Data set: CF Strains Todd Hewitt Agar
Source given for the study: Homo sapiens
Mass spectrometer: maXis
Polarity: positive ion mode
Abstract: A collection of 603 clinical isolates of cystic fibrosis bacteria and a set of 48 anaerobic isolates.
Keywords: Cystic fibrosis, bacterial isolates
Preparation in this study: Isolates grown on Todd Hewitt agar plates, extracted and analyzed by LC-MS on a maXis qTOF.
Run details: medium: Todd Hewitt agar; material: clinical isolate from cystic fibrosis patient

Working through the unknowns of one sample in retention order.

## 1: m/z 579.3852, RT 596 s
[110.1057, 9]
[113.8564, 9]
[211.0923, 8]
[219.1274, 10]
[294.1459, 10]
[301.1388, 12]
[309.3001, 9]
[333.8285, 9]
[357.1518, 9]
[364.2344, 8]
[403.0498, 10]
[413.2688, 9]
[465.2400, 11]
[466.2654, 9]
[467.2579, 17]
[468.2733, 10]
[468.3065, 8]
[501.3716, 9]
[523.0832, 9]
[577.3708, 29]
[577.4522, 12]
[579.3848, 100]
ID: Unassigned.

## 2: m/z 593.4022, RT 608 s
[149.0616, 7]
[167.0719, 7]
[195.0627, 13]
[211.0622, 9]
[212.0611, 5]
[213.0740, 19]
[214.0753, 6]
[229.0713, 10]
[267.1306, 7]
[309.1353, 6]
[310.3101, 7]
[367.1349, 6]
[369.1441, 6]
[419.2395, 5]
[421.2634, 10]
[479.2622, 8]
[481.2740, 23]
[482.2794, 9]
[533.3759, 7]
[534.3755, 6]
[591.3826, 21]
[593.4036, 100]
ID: Best ion formula, uncertain: C32H58NaO8+. This scan alone may not settle the call.

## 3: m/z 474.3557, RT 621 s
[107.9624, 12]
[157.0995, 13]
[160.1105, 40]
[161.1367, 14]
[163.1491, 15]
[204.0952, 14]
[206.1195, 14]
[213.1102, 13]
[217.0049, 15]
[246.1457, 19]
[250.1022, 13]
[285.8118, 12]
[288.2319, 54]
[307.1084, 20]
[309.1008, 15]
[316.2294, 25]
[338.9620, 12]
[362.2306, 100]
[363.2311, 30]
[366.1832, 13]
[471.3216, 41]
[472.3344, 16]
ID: Best ion formula, uncertain: C29H48NO4+. This scan alone may not settle the call.

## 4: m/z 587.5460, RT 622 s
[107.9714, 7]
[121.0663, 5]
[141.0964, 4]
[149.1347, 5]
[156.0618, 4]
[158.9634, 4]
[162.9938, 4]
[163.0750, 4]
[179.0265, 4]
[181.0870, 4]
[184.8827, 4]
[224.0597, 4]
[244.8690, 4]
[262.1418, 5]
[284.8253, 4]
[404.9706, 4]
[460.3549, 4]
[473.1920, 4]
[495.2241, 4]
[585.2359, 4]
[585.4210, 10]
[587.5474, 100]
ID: Best ion formula, uncertain: C36H72N2NaO2+. This ion alone may not settle the call.

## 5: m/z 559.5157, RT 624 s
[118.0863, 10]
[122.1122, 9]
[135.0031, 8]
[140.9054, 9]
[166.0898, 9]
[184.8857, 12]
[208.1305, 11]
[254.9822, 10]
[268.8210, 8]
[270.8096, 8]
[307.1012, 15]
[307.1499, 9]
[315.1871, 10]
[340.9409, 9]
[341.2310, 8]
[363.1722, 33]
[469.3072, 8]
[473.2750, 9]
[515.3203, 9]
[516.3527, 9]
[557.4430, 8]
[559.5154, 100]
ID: Best ion formula, uncertain: C34H68N2NaO2+. This ion alone may not settle the call.

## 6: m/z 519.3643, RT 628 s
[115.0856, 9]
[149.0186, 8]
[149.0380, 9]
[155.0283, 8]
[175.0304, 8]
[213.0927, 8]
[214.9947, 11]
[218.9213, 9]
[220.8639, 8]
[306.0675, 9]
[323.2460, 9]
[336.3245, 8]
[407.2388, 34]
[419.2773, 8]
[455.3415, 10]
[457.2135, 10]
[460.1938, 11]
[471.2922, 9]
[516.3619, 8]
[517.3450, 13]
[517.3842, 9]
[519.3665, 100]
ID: Fragments with one fitting formula: 115.0856 C5H11N2O+.

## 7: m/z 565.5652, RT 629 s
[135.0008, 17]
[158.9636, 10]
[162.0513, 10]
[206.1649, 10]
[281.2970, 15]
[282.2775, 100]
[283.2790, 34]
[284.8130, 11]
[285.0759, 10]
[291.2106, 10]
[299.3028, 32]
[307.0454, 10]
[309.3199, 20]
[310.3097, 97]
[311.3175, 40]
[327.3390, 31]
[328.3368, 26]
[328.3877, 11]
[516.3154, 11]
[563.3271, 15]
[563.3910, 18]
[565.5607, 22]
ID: Best ion formula, uncertain: C36H73N2O2+.
Structure candidates for C36H72N2O2 [M+H]+, most likely first: N-[2-(hexadecanoylamino)ethyl]octadecanamide, CCCCCCCCCCCCCCCCCC(=O)NCCNC(=O)CCCCCCCCCCCCCCC (29%); N-[4-(hexadecanoylamino)butyl]hexadecanamide, CCCCCCCCCCCCCCCC(=O)NCCCCNC(=O)CCCCCCCCCCCCCCC (9%); something else (62%)
Peak assignments: 282.2775: C18H36NO+; 299.3028: C18H39N2O+; 310.3097: C20H40NO+; 565.5607: C36H73N2O2+ (precursor)

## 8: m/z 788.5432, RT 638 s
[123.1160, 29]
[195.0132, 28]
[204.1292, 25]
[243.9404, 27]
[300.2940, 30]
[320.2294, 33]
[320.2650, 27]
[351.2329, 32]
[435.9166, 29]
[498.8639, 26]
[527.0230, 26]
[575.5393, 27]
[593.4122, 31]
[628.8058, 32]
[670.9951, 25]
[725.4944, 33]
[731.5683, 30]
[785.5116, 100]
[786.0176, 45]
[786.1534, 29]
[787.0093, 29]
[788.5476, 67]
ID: Best ion formula, uncertain: C42H79NO10P+.

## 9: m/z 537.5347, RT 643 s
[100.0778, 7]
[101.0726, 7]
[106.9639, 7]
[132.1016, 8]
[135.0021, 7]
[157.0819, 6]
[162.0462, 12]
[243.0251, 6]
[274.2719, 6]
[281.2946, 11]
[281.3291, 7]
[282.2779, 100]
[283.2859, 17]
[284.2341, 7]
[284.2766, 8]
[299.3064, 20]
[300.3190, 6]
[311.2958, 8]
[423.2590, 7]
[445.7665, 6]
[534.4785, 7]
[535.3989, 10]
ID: Best ion formula, uncertain: C34H69N2O2+.
Structure candidates for C34H68N2O2 [M+H]+, most likely first: N-[2-(hexadecanoylamino)ethyl]hexadecanamide, CCCCCCCCCCCCCCCC(=O)NCCNC(=O)CCCCCCCCCCCCCCC (20%); 2-hexyl-N-[2-(2-hexyldecanoylamino)ethyl]decanamide, CCCCCCCCC(CCCCCC)C(=O)NCCNC(=O)C(CCCCCC)CCCCCCCC (3%); something else (77%)
Peak assignments: 132.1016: C6H14NO2+; 274.2719: C16H36NO2+; 281.2946: C18H37N2+; 282.2779: C18H36NO+; 299.3064: C18H39N2O+; 311.2958: C20H39O2+

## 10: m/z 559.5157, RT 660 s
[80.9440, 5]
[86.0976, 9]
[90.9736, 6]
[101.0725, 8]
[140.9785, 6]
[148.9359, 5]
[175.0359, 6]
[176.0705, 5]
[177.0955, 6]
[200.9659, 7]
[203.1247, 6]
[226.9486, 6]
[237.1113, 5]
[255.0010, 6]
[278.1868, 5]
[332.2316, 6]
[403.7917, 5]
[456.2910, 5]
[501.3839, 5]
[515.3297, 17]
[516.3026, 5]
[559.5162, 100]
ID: Best ion formula, uncertain: C34H68N2NaO2+. This ion alone may not settle the call.

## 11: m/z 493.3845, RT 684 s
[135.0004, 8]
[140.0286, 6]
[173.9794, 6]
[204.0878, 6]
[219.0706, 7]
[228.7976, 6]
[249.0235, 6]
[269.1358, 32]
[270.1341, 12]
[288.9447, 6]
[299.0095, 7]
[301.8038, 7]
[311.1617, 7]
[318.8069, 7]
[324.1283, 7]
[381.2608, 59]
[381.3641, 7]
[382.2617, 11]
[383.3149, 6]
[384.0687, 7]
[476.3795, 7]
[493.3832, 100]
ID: Best ion formula, uncertain: C28H54NaO5+. This scan alone may not settle the call.

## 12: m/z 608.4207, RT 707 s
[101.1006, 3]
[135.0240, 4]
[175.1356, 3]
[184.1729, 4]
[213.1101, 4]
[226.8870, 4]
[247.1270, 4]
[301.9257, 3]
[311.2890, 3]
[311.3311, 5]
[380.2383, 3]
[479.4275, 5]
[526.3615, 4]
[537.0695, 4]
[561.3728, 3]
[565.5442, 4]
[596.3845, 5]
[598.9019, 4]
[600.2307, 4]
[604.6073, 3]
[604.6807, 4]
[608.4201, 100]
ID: Best ion formula, uncertain: C38H55N3NaO2+. This ion alone may not settle the call.

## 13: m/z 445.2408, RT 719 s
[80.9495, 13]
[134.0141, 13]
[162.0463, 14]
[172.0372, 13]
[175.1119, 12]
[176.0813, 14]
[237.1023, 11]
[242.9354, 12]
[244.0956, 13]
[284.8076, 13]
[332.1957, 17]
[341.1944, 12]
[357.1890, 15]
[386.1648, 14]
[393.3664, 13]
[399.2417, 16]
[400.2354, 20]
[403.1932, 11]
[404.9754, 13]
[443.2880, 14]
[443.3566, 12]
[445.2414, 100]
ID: Losses from the precursor: C3H6 to 403.1932, C3H9N to 386.1648.

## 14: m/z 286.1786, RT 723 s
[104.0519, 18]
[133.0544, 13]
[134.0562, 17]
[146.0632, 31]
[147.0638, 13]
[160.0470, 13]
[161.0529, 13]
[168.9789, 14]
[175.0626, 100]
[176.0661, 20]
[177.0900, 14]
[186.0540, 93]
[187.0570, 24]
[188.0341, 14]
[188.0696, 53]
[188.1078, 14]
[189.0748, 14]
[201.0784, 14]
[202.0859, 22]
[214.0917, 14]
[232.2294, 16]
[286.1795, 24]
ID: Best ion formula, uncertain: C18H24NO2+.
Peak assignments: 177.0900: C11H13O2+; 186.0540: C11H8NO2+; 188.0696: C11H10NO2+ (loss of C7H14); 188.1078: C12H14NO+ (loss of C6H10O); 202.0859: C12H12NO2+ (loss of C6H12); 286.1795: C18H24NO2+ (precursor)

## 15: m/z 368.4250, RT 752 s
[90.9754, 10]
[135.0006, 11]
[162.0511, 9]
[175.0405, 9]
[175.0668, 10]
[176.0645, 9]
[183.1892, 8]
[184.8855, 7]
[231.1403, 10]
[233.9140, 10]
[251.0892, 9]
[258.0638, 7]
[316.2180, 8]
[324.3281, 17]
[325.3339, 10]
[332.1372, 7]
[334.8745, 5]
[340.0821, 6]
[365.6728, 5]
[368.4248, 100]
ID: Best ion formula, uncertain: C25H54N+. This scan alone may not settle the call.

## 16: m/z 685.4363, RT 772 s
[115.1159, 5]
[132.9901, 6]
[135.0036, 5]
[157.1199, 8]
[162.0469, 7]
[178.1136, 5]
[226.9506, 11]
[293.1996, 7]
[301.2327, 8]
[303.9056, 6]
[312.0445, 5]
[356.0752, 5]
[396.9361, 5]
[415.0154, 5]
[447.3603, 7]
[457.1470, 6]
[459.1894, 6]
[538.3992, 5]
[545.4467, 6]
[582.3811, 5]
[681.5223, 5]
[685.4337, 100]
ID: Best ion formula, uncertain: C42H63NaO4P+. This ion alone may not settle the call.

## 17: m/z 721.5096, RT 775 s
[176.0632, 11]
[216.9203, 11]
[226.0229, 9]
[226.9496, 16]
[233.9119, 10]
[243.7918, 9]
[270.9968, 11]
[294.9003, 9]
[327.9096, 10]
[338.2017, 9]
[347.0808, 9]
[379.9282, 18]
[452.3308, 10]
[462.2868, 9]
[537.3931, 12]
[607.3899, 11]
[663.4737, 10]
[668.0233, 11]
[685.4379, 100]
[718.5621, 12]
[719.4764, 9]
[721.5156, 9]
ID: Best ion formula, uncertain: C44H70N2O4P+. This ion alone may not settle the call. Some main peaks are unassigned, so the spectrum may be mixed.

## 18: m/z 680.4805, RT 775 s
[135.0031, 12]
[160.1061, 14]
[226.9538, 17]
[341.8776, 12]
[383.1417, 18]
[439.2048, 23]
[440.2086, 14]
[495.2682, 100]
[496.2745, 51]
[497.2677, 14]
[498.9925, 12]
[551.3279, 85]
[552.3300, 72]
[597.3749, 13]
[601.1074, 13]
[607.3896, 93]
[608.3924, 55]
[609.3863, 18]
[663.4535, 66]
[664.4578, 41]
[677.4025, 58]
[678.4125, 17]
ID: Likely Tris(2,4-di-tert-butylphenyl)phosphate, CC(C)(C)c1ccc(OP(=O)(Oc2ccc(C(C)(C)C)cc2C(C)(C)C)Oc2ccc(C(C)(C)C)cc2C(C)(C)C)c(C(C)(C)C)c1 or a close isomer (C42H63O4P, [M+NH4]+). Class: Organic phosphoric acids and derivatives.
Structure candidates for C42H63O4P [M+NH4]+, most likely first: Tris(2,4-di-tert-butylphenyl)phosphate, CC(C)(C)c1ccc(OP(=O)(Oc2ccc(C(C)(C)C)cc2C(C)(C)C)Oc2ccc(C(C)(C)C)cc2C(C)(C)C)c(C(C)(C)C)c1 (38%); something else (62%)
Peak assignments: 383.1417: C22H24O4P+; 439.2048: C26H32O4P+; 495.2682: C30H40O4P+; 551.3279: C34H48O4P+; 607.3896: C38H56O4P+ (loss of C4H11N); 663.4535: C42H64O4P+ (loss of NH3)

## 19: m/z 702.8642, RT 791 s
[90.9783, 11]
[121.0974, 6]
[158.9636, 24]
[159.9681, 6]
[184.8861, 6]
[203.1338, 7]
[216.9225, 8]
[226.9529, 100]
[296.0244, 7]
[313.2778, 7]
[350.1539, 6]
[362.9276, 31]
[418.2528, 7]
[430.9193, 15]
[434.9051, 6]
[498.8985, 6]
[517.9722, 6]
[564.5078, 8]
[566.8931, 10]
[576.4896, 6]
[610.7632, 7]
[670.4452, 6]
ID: Probably not a sample metabolite as such: salt cluster ion, C10H6O16F6Na9+. This scan alone may not settle the call.
